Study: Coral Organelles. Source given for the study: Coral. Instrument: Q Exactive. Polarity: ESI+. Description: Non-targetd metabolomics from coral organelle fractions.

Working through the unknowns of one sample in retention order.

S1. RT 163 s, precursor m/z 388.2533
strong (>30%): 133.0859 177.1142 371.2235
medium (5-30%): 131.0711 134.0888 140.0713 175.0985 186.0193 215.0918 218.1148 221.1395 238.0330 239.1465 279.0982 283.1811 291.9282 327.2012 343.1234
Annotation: By mass alone: 140.0713 C7H10NO2+, 133.0859 C6H13O3+. Often a marker: 133.0859 (polyethylene glycol unit); isomers are possible.

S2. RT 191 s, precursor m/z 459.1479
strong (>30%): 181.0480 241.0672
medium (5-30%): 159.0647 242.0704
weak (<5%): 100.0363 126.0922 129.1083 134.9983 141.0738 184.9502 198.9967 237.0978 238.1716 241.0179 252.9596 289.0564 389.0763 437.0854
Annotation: The ion is C18H28NaO12+.

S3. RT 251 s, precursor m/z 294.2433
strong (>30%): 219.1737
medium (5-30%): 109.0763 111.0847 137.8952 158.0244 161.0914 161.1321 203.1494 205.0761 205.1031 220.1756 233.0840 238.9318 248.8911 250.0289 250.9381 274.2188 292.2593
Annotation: Ion formula probably C18H32NO2+. Confidence 0.79.
Peak assignments: 161.1321 C12H17+ | 219.1737 C15H23O+

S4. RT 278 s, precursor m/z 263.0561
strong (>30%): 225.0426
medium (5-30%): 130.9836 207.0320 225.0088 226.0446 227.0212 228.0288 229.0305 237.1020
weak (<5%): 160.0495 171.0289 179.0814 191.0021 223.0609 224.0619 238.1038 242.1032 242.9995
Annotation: Likely siloxane background ion. Confidence 0.95.

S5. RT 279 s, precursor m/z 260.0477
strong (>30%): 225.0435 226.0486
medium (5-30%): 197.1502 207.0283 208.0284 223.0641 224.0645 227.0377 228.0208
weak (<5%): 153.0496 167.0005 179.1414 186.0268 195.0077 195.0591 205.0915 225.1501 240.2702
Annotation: Likely siloxane background ion. Confidence 0.95.

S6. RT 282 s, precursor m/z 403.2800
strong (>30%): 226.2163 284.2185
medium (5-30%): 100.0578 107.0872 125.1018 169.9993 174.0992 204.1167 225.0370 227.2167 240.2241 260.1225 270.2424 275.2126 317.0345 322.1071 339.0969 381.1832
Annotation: C20H39N2O6+; most likely C20H38N2O6 as [M+H]+. No structure assigned. Confidence 0.75.
Ranked candidates for C20H38N2O6 [M+H]+: CCCCCCCCCCCC(=O)NCCN(CCOCC(=O)O)CC(=O)O 0.38 | none of these 0.62
Peak assignments: 226.2163 C14H28NO+ | 270.2424 C16H32NO2+ | 275.2126 C17H27N2O+

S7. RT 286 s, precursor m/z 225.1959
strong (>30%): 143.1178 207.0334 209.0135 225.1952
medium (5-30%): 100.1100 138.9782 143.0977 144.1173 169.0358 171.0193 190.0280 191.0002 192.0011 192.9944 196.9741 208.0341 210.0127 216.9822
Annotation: Ion formula probably C13H25N2O+. This scan alone may not settle the call.

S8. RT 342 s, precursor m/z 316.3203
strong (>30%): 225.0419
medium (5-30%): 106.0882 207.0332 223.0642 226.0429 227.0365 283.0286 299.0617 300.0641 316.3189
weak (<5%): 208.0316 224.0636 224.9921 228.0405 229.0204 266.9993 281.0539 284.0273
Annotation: Likely siloxane background ion. Confidence 0.95.

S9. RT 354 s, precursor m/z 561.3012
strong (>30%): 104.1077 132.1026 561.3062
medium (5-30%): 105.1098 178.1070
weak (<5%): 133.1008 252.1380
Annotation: By mass alone: 132.1026 C6H14NO2+, 104.1077 C5H14NO+. Often a marker: 104.1077 (choline); isomers are possible.

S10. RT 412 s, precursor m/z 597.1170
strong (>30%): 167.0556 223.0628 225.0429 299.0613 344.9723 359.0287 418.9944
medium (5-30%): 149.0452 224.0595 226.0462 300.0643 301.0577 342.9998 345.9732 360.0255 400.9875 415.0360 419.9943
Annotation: Likely siloxane background ion. Confidence 0.95.

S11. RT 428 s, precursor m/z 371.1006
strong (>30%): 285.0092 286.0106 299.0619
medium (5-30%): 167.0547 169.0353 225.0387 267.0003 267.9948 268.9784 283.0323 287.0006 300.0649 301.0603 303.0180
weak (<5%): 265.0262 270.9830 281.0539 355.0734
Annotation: Likely siloxane background ion. Confidence 0.95.

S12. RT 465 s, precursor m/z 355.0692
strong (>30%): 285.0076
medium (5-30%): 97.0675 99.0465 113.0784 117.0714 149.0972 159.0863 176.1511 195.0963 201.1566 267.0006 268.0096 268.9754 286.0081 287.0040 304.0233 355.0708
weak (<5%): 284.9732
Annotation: Likely siloxane background ion. Confidence 0.95.

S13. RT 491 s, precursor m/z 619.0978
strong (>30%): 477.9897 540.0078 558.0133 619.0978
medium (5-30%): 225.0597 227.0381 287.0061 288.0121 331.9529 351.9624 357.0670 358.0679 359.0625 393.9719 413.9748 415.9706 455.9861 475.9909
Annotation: Likely inorganic or metal-containing ion. Confidence 0.80.

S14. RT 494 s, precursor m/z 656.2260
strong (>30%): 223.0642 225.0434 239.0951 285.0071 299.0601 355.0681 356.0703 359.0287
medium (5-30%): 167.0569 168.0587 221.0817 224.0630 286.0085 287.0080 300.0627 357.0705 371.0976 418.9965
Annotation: Likely siloxane background ion. Confidence 0.95.

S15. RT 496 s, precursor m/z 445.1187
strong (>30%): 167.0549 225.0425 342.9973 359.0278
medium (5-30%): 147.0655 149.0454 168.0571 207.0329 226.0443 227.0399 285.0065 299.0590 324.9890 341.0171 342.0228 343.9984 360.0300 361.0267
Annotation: Likely siloxane background ion. Confidence 0.95.
